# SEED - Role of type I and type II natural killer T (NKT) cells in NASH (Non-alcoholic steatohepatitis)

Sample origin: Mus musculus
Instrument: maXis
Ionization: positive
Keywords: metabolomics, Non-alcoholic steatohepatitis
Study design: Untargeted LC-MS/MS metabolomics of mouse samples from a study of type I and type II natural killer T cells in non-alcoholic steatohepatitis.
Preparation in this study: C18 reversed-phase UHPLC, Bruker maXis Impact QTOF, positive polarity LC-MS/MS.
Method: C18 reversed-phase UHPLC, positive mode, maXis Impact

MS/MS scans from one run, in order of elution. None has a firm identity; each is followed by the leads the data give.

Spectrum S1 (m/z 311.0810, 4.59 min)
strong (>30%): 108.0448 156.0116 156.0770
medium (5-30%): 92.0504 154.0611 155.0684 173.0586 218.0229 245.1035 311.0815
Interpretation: Fragments: 156.0770 C6H10N3O2+, 156.0116 C6H6NO2S+, 108.0448 C6H6NO+. [M+H]+ of C12H14N4O4S, probably Sulfadimethoxine, COc1cc(NS(=O)(=O)c2ccc(N)cc2)nc(OC)n1. Confidence 0.79.
Chance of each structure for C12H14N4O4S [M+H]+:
  Sulfadimethoxine, COc1cc(NS(=O)(=O)c2ccc(N)cc2)nc(OC)n1 79%
  sulphamoprine, COc1cc(OC)nc(NS(=O)(=O)c2ccc(N)cc2)n1 9%
  Sulfadoxine, COc1ncnc(NS(=O)(=O)c2ccc(N)cc2)c1OC 5%
  none of these 7%

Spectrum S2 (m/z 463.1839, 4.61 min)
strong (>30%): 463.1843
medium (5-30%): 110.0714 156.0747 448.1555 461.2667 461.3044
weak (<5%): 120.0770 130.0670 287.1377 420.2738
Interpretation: Composition C24H28N2NaO6+; not identified further. This scan alone may not settle the call.

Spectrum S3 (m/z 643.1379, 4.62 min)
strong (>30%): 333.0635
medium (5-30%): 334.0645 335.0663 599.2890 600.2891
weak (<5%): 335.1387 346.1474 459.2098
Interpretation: Tentative composition C24H28N8NaO8S2+. Confidence 0.79.

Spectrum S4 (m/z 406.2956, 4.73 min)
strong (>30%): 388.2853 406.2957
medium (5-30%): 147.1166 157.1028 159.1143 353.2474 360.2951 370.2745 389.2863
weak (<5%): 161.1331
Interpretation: Losses from the precursor: H2O to 388.2853, 2 H2O to 370.2745. Tentative composition C24H40NO4+. This scan alone may not settle the call. Confidence 0.75.
Chance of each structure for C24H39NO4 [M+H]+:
  CC(CCC(=O)O)C1CCC2C3NC(=O)CC4CC(O)CCC4(C)C3CCC12C 7%
  CC(CCC(=O)O)C1CCC2C3CCC4CC(O)CCC4(C)C3CC(=O)NC12C 5%
  CC(CCC(=O)O)C1CCC2C3C(=NO)CC4CC(O)CCC4(C)C3CCC12C 3%
  none of these 85%

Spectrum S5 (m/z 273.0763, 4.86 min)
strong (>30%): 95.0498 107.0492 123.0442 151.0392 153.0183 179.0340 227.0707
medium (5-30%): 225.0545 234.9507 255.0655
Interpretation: Losses from the precursor: H2O to 255.0655, CH2O2 to 227.0707. Peaks explained: 227.0707 C14H11O3+, 151.0392 C8H7O3+, 123.0442 C7H7O2+. Tentatively BIDD:ER0071, O=C1c2c(O)cc(O)cc2OCC1c1ccc(O)cc1 (C15H12O5, [M+H]+). Confidence 0.50.
Chance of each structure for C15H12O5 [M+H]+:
  BIDD:ER0071, O=C1c2c(O)cc(O)cc2OCC1c1ccc(O)cc1 50%
  6-Hydroxydihydrodaidzein, O=C1c2cc(O)c(O)cc2OCC1c1ccc(O)cc1 18%
  8-Hydroxydihydrodaidzein, O=C1c2ccc(O)c(O)c2OCC1c1ccc(O)cc1 5%
  7,8-dihydroxy-3-(4-hydroxyphenyl)-3,4-dihydrochromen-2-one, O=C1Oc2c(ccc(O)c2O)CC1c1ccc(O)cc1 4%
  none of these 23%

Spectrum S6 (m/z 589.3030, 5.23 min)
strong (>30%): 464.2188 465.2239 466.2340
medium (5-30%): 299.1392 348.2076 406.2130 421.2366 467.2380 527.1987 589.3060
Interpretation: Fragment formulas: 466.2340 C26H32N3O5+, 464.2188 C26H30N3O5+, 299.1392 C17H19N2O3+. Ion C33H41N4O6+, likely [M+H]+ of C33H40N4O6; structure open. Likely class: Tetrapyrroles and derivatives. Confidence 0.85.
Chance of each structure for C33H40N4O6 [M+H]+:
  CC=C1C(=CC2=NC(=Cc3[nH]c(CC4NC(=O)C(CC)=C4C)c(C)c3CCC(=O)O)C(CCC(=O)O)=C2C)NC(=O)C1C (in silico) 13%
  none of these 87%

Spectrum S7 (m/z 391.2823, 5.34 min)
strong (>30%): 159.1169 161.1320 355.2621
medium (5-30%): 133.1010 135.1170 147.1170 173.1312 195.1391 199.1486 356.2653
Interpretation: Losses from the precursor: 2 H2O to 355.2621. Ion C24H39O4+, likely [M+H]+ of C24H38O4; structure open. Confidence 0.81.
Chance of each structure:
  CC(CCC(=O)O)C1CCC2C3CC(=O)C4CC(O)CCC4(C)C3CCC12C as [M+H]+ 16%
  3beta,7beta-Dihydroxychol-5-en-24-oic Acid, CC(CCC(=O)O)C1CCC2C3C(O)C=C4CC(O)CCC4(C)C3CCC12C as [M+H]+ 6%
  Muricholic acid, CC(CCC(=O)O)C1CCC2C3C(O)C(O)C4CC(O)CCC4(C)C3CCC12C as [M+H-H2O]+ 4%
  12alpha-hydroxy-3-oxo-5beta-cholan-24-oate, CC(CCC(=O)O)C1CCC2C3CCC4CC(=O)CCC4(C)C3CC(O)C12C as [M+H]+ 4%
  none of these 70%

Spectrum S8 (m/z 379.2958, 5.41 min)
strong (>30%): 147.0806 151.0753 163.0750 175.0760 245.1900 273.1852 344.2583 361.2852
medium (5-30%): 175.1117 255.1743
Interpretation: Losses from the precursor: H2O to 361.2852, H2O + NH3 to 344.2583. Main product ions: 361.2852 C22H37N2O2+, 344.2583 C22H34NO2+, 163.0750 C10H11O2+, 147.0806 C10H11O+. Ion C22H39N2O3+, likely [M+H]+ of C22H38N2O3; structure open. Confidence 0.77.

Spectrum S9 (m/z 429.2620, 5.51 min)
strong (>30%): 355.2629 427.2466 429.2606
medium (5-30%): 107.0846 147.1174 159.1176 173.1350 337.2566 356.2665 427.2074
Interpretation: Losses from the precursor: C2H2O3 to 355.2629. Tentative composition C24H38NaO5+.

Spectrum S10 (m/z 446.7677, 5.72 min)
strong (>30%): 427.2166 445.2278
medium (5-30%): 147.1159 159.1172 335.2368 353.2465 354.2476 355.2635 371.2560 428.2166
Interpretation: Fragments with one fitting formula: 159.1172 C12H15+. No confident formula. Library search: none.

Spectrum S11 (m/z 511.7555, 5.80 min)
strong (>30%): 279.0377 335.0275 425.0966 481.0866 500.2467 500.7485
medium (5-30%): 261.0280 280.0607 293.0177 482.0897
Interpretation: No confident formula. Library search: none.

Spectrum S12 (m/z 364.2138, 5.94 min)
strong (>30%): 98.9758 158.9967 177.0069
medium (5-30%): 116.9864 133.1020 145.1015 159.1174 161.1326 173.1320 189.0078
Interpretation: Fragments with one fitting formula: 161.1326 C12H17+, 159.1174 C12H15+, 145.1015 C11H13+, 133.1020 C10H13+. No confident formula. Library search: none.

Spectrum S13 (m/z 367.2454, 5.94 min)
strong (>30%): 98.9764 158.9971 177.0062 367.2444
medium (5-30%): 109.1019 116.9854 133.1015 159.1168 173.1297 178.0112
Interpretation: Fragments with one fitting formula: 159.1168 C12H15+, 133.1015 C10H13+, 109.1019 C8H13+. No confident formula. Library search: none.

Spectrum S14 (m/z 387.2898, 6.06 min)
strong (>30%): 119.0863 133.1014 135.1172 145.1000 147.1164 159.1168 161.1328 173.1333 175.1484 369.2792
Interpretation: Losses from the precursor: H2O to 369.2792. Likely COC(=O)CCC(C)C1CCC2C3C(O)C(O)C4CC(O)CCC4(C)C3CCC12C or a close isomer (C25H42O5, [M+H-2H2O]+). Confidence 0.84.
Chance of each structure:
  COC(=O)CCC(C)C1CCC2C3C(O)C(O)C4CC(O)CCC4(C)C3CCC12C as [M+H-2H2O]+ 23%
  COC(=O)CCC(C)C1CCC2C3C(O)CC4(O)CC(O)CCC4(C)C3CCC12C as [M+H-2H2O]+ 8%
  COC(=O)CCC(C)C1CCC2C3CC(=O)C4CC(O)CCC4(C)C3CCC12C as [M+H-H2O]+ 4%
  none of these 65%

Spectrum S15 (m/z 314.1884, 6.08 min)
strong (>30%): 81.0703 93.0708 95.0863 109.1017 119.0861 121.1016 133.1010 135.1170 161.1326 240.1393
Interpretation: Fragments with one fitting formula: 161.1326 C12H17+, 135.1170 C10H15+, 121.1016 C9H13+, 109.1017 C8H13+, 81.0703 C6H9+. No confident formula. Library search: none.

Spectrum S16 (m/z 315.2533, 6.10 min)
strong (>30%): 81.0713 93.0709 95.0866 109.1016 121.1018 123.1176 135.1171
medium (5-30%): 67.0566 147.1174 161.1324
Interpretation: Fragment formulas: 135.1171 C10H15+, 123.1176 C9H15+, 121.1018 C9H13+, 109.1016 C8H13+, 95.0866 C7H11+, 93.0709 C7H9+. Ion C18H35O4+, likely [M+H]+ of C18H34O4; structure open. Confidence 0.89.
Chance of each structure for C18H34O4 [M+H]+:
  18-hydroxy-(9,10)-epoxy-octadecanoate, O=C(O)CCCCCCCC1OC1CCCCCCCCO 11%
  none of these 89%

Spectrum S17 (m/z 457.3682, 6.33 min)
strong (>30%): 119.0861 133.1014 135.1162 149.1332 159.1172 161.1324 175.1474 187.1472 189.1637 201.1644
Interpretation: Ion C30H49O3+, likely [M+H]+ of C30H48O3; structure open. Likely class: Prenol lipids. Confidence 0.74.

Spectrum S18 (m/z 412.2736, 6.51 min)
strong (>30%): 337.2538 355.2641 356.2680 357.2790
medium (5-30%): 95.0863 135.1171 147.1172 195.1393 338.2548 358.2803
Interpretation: Fragments with one fitting formula: 147.1172 C11H15+, 135.1171 C10H15+. No confident formula. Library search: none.

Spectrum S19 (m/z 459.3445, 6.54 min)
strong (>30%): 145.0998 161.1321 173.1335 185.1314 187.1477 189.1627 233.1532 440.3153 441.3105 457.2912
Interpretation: Fragments with one fitting formula: 161.1321 C12H17+. No confident formula. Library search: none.

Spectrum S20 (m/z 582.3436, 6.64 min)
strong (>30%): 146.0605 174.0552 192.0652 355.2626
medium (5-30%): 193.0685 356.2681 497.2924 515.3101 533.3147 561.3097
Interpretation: Ion C34H48NO7+, likely [M+H]+ of C34H47NO7; structure open. This scan alone may not settle the call. Confidence 0.83.
Chance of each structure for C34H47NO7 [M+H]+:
  CC(CCC(=O)O)C1CCC2C3C(O)CC4CC(OC(=O)CC5C(=O)Nc6ccccc65)CCC4(C)C3CC(O)C12C (in silico) 18%
  none of these 82%

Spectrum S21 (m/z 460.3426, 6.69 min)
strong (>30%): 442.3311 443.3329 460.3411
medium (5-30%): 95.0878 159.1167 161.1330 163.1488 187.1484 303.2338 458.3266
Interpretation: Losses from the precursor: H2O to 442.3311. Main product ions: 442.3311 C28H44NO3+, 187.1484 C14H19+, 161.1330 C12H17+, 159.1167 C12H15+. Tentative composition C28H46NO4+. Confidence 0.54.

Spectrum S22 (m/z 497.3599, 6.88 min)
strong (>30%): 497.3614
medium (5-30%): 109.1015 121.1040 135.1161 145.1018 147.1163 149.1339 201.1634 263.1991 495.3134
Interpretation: Tentative composition C30H50NaO4+. Confidence 0.66.

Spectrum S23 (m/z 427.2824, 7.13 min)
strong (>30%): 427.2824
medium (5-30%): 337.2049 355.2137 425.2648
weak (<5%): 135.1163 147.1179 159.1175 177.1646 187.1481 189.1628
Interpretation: Composition C25H40NaO4+; not identified further. This ion alone may not settle the call.

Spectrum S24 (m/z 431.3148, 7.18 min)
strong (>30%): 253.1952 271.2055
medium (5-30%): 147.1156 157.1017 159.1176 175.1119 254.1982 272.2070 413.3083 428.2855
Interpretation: Ion C27H43O4+, likely [M+H]+ of C27H42O4; structure open. This scan alone may not settle the call. Confidence 0.79.
Chance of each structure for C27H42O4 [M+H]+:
  Isonarthogenin, CC1C2C(CC3C4CC=C5CC(O)CCC5(C)C4CCC32C)OC12CCC(CO)CO2 5%
  CC1C2C(CC3C4CCC5CC(O)CCC5(C)C4C=CC32C)OC12CCC(C)(O)CO2 5%
  CC(C=O)CCC1(O)OC2CC3C4CC=C5CC(O)CCC5(C)C4CCC3(C)C2C1C 3%
  Nuatigenin, CC1C2C(CC3C4CC=C5CC(O)CCC5(C)C4CCC32C)OC12CCC(C)(CO)O2 3%
  CC(CCC1OC2CC3C4CC=C5CC(O)CCC5(C)C4CCC3(C)C2C1C)C(=O)O 3%
  none of these 81%

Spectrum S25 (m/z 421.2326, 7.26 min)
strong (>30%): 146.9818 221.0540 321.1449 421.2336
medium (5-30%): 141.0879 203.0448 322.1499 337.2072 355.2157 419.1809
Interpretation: Tentatively Tri(butoxyethyl)phosphate, CCCCOCCOP(=O)(OCCOCCCC)OCCOCCCC or a related isomer (C18H39O7P, [M+Na]+). This scan alone may not settle the call. Confidence 0.66.
Chance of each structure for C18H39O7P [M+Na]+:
  Tri(butoxyethyl)phosphate, CCCCOCCOP(=O)(OCCOCCCC)OCCOCCCC 41%
  tris[2-(2-methylpropoxy)ethyl] phosphate, CC(C)COCCOP(=O)(OCCOCC(C)C)OCCOCC(C)C 15%
  tris[2-[(2-methylpropan-2-yl)oxy]ethyl] phosphate, CC(C)(C)OCCOP(=O)(OCCOC(C)(C)C)OCCOC(C)(C)C 5%
  tris[1-(2-methylpropoxy)ethyl] phosphate, CC(C)COC(C)OP(=O)(OC(C)OCC(C)C)OC(C)OCC(C)C 3%
  none of these 36%

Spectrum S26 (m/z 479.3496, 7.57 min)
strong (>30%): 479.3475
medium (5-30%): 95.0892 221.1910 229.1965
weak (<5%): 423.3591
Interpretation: Tentative composition C30H48NaO3+. This ion alone may not settle the call.

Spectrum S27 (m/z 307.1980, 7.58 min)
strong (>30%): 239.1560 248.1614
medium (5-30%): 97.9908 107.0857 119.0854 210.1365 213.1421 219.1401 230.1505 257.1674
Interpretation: Fragments with one fitting formula: 107.0857 C8H11+. No confident formula. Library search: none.

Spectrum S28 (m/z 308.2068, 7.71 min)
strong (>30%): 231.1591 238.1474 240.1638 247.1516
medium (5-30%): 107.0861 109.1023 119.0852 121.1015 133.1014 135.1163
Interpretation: Fragments with one fitting formula: 107.0861 C8H11+. No confident formula. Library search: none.

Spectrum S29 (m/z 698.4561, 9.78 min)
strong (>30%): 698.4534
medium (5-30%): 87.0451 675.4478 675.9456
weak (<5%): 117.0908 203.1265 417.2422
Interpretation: Likely siloxane background ion. This scan alone may not settle the call. Confidence 0.93.

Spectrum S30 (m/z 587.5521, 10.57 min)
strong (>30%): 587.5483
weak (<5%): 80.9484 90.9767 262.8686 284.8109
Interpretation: Likely inorganic or metal-containing ion. Confidence 0.65.

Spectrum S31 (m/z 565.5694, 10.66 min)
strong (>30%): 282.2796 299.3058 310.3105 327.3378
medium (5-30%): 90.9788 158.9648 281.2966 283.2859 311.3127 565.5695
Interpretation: Tentative composition C36H73N2O2+. This spectrum alone may not be enough to confirm it. Confidence 0.64.
Chance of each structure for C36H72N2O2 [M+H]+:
  N-[2-(hexadecanoylamino)ethyl]octadecanamide, CCCCCCCCCCCCCCCCCC(=O)NCCNC(=O)CCCCCCCCCCCCCCC 8%
  CCCCCCCCCCCCCCCC(=O)NCCN(CC)C(=O)CCCCCCCCCCCCCCC (in silico) 4%
  none of these 88%

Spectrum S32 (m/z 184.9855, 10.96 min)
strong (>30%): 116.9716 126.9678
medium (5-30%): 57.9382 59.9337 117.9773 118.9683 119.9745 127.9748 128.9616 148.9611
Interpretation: Likely inorganic or metal-containing ion. Confidence 0.80.

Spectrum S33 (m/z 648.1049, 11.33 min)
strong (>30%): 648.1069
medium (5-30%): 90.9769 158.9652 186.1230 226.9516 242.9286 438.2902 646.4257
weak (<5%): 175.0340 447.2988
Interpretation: Likely inorganic or metal-containing ion. Confidence 0.80.

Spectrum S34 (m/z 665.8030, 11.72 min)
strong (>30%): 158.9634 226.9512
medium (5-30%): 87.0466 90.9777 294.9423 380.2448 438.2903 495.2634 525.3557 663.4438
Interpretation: Likely inorganic or metal-containing ion. This scan alone may not settle the call. Confidence 0.78.

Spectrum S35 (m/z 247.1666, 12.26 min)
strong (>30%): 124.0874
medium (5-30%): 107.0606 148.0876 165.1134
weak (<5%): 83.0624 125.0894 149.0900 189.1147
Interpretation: Tentative composition C12H19N6+. Confidence 0.74.
